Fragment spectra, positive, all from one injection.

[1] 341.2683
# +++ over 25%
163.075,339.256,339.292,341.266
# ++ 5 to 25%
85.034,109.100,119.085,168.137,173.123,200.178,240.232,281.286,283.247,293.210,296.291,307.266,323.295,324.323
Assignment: Composition C20H37O4+; not identified further. A better scan would help confirm this. tR 6.8 min.

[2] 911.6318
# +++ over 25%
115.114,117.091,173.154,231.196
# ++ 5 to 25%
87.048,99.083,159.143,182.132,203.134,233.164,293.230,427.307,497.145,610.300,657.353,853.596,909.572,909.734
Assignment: Ion formula probably C45H92NaO16+. This ion alone may not settle the call. tR 8.9 min.

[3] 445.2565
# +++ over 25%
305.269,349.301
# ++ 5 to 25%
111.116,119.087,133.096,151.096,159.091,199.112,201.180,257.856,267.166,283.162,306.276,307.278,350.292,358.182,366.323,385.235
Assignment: Small ions: 133.096 C5H13N2O2+, 111.116 C8H15+. tR 5.6 min.

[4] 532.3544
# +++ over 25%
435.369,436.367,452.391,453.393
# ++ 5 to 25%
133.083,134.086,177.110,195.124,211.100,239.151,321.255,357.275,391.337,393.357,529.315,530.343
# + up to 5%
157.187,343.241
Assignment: Likely formula C24H50O9S ([M+NH4]+, ion C24H54NO9S+). tR 6.9 min.

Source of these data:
Source: Homo sapiens
Instrument: maXis
Preparation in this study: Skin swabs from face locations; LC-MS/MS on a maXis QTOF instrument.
Sample: treatment: Colgate facial cleanser; time: day 14, 24 hours after use; material: facial skin swab
Title: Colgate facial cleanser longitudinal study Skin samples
